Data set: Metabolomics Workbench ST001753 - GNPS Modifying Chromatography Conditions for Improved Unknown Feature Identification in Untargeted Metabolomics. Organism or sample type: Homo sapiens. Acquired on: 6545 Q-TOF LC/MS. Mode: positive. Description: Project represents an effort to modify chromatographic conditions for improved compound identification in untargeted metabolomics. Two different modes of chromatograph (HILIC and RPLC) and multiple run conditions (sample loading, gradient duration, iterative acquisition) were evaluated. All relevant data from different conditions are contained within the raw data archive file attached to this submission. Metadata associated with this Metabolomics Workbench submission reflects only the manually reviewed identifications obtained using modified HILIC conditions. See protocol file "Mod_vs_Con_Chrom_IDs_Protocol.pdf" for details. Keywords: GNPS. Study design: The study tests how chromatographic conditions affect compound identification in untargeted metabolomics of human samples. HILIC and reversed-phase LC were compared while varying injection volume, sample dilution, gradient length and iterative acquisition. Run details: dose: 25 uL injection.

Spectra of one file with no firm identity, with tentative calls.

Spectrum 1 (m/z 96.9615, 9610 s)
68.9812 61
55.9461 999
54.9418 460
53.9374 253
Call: Reads as inorganic or metal-containing ion. Estimated probability 0.80.

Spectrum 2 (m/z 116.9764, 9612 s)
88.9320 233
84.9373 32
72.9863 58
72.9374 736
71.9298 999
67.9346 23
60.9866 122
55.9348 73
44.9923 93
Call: Reads as inorganic or metal-containing ion. Estimated probability 0.80.

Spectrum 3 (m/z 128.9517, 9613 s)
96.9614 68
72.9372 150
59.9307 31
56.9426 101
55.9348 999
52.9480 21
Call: Reads as inorganic or metal-containing ion. Estimated probability 0.80.

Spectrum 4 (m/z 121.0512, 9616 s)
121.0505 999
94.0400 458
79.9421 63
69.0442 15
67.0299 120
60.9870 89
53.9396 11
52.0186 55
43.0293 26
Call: [M+H]+ of C5H4N4; best candidate, uncertain: Purine, c1ncc2nc[nH]c2n1. This spectrum alone may not be enough to confirm it. Estimated probability 0.55.
Ranked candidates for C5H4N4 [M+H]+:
  0.55 Purine, c1ncc2nc[nH]c2n1
  0.03 4-aminopyrimidine-5-carbonitrile, N#Cc1cncnc1N
  0.42 not listed

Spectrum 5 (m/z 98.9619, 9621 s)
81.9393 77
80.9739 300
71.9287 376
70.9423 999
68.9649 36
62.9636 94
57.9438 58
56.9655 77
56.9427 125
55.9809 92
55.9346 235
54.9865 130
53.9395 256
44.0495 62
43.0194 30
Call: Reads as inorganic or metal-containing ion. Estimated probability 0.80.

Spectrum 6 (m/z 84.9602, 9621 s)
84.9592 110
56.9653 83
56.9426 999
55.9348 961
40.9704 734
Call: Reads as inorganic or metal-containing ion. Estimated probability 0.80.

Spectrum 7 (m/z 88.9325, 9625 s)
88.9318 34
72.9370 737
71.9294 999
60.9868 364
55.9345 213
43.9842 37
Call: Reads as inorganic or metal-containing ion. Estimated probability 0.80.

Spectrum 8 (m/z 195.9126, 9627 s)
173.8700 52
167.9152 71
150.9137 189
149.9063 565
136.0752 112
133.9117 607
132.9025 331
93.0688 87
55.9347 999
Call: Reads as inorganic or metal-containing ion. Estimated probability 0.80.

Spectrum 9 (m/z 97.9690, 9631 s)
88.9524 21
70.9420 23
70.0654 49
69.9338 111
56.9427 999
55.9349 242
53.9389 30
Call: Reads as inorganic or metal-containing ion. Estimated probability 0.80.

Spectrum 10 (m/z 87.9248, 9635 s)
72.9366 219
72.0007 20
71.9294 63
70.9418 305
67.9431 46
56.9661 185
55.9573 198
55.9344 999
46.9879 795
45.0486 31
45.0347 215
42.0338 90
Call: Reads as inorganic or metal-containing ion. Estimated probability 0.80.

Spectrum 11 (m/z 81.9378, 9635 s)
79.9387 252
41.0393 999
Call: Reads as inorganic or metal-containing ion. A better scan would help confirm this. Estimated probability 0.78.

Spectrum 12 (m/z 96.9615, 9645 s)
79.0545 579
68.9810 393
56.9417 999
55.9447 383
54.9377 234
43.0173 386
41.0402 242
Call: Reads as inorganic or metal-containing ion. A better scan would help confirm this. Estimated probability 0.74.

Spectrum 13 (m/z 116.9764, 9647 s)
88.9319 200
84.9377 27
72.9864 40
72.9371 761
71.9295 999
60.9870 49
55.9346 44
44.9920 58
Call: Reads as inorganic or metal-containing ion. Estimated probability 0.80.

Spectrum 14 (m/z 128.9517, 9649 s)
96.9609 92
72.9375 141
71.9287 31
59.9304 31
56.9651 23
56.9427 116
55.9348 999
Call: Reads as inorganic or metal-containing ion. Estimated probability 0.80.

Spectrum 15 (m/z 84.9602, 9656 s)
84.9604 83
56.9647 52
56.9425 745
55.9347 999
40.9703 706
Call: Reads as inorganic or metal-containing ion. Estimated probability 0.80.

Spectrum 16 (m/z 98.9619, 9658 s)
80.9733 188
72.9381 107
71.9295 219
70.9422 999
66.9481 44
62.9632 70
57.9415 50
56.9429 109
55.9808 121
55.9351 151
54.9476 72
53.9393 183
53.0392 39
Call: Reads as inorganic or metal-containing ion. Estimated probability 0.80.

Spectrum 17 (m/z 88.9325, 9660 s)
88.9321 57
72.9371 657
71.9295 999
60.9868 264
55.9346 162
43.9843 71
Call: Reads as inorganic or metal-containing ion. Estimated probability 0.80.

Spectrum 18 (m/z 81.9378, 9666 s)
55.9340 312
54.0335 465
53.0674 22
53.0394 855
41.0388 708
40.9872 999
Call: Reads as inorganic or metal-containing ion. A better scan would help confirm this. Estimated probability 0.78.

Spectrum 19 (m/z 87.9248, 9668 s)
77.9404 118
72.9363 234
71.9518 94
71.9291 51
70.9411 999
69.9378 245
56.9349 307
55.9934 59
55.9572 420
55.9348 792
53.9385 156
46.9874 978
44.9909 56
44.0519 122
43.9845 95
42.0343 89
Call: Reads as inorganic or metal-containing ion. Estimated probability 0.80.
